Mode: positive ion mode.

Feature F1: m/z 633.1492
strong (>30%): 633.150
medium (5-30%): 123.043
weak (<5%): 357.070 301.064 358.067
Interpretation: Reads as siloxane background ion. A better scan would help confirm this. RT 530 s.

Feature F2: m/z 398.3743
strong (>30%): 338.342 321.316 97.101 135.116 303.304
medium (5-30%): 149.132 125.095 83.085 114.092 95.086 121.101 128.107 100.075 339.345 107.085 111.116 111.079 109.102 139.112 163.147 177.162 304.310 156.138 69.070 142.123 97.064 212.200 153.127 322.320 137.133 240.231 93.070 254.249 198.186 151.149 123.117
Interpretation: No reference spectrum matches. Candidate ion formulas, none certain: C23H48N3O2+ (100% of fragment height). Fragments with one fitting formula: 151.149 C11H19+, 149.132 C11H17+, 137.133 C10H17+, 123.117 C9H15+, 121.101 C9H13+, 111.116 C8H15+, 109.102 C8H13+, 107.085 C8H11+, 97.101 C7H13+, 95.086 C7H11+, 93.070 C7H9+, 83.085 C6H11+, 69.070 C5H9+. RT 550 s.

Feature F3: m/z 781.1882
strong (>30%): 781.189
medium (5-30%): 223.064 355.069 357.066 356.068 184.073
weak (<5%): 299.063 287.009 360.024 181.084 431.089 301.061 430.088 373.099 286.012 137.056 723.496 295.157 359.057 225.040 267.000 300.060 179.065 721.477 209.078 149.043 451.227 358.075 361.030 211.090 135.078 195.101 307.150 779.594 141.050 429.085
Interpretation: Reads as siloxane background ion. A better scan would help confirm this. RT 585 s.

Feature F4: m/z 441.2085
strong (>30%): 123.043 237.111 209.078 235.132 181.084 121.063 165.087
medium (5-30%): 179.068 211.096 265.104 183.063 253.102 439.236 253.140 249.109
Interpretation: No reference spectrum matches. Candidate ion formulas, none certain: C20H34NaO9+ (88% of fragment height). RT 614 s.

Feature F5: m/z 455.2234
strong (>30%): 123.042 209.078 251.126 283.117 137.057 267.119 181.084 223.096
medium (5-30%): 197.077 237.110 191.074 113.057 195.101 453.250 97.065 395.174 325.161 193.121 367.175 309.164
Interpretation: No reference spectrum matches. No confident formula. Losses from the precursor: C6H10O4 to 309.164. Fragments with one fitting formula: 97.065 C6H9O+. RT 615 s.

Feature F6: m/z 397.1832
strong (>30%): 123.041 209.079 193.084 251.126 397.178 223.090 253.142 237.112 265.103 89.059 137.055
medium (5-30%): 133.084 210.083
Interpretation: Tentative composition C18H30NaO8+. A better scan would help confirm this. RT 641 s.
Peak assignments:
- 89.059 = C4H9O2+
- 133.084 = C6H13O3+
- 265.103 = C12H18NaO5+ loss of C6H12O3
- 397.178 = C18H30NaO8+ precursor

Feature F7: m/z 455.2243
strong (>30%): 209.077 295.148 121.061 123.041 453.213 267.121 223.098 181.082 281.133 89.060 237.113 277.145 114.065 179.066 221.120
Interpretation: Tentative composition C23H31N6O2S+. A better scan would help confirm this. RT 651 s.
Peak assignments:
- 114.065 = C4H8N3O+
- 179.066 = C6H7N6O+
- 181.082 = C6H9N6O+

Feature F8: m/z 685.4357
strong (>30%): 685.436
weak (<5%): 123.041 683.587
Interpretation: Tentative composition C42H63NaO4P+. This ion alone may not settle the call. RT 656 s.

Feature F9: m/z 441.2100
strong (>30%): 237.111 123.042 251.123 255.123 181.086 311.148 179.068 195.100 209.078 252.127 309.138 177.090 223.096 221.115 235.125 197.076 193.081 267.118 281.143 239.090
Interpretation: Ion C20H34NaO9+, likely [M+Na]+ of C20H34O9; structure open. A better scan would help confirm this. RT 680 s.
Peak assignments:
- 177.090 = C11H13O2+
- 179.068 = C8H12NaO3+
- 181.086 = C10H13O3+
- 223.096 = C12H15O4+
- 251.123 = C12H20NaO4+ loss of C8H14O5
- 255.123 = C13H19O5+ loss of C7H15NaO4
- 267.118 = C12H20NaO5+ loss of C8H14O4
- 311.148 = C16H23O6+ loss of C4H11NaO3

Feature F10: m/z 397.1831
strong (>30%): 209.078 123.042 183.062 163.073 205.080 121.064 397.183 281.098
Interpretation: Ion C18H30NaO8+, likely [M+Na]+ of C18H30O8; structure open. A better scan would help confirm this. RT 697 s.
Peak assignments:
- 121.064 = C8H9O+
- 183.062 = C7H12NaO4+
- 281.098 = C12H18NaO6+ loss of C6H12O2
- 397.183 = C18H30NaO8+ precursor

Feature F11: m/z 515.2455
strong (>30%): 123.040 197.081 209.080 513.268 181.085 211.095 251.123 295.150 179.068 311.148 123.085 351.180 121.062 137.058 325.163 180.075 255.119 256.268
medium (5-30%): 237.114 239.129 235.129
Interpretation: Tentative composition C21H35N6O9+. The call may need more than this one scan. RT 723 s.
Peak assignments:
- 179.068 = C6H7N6O+
- 181.085 = C10H13O3+
- 211.095 = C11H15O4+
- 311.148 = C16H23O6+

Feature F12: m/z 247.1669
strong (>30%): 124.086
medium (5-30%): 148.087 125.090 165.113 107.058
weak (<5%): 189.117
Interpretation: Tentative composition C12H19N6+. RT 727 s.
Peak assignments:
- 124.086 = C6H10N3+ loss of C6H9N3
- 148.087 = C8H10N3+ loss of C4H9N3
- 165.113 = C8H13N4+ loss of C4H6N2

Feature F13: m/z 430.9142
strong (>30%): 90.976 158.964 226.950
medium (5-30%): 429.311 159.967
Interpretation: Reads as inorganic or metal-containing ion. RT 729 s.

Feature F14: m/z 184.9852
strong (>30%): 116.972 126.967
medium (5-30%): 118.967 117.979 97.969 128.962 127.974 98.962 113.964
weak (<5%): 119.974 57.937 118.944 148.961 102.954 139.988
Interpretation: Reads as inorganic or metal-containing ion. RT 732 s.

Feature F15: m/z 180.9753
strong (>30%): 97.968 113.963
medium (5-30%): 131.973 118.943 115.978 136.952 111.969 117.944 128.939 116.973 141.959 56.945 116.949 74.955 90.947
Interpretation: Reads as inorganic or metal-containing ion. RT 733 s.

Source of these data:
Acquired on: maXis
Run type: blank
Data set: Urine Storage Study 5.16.22
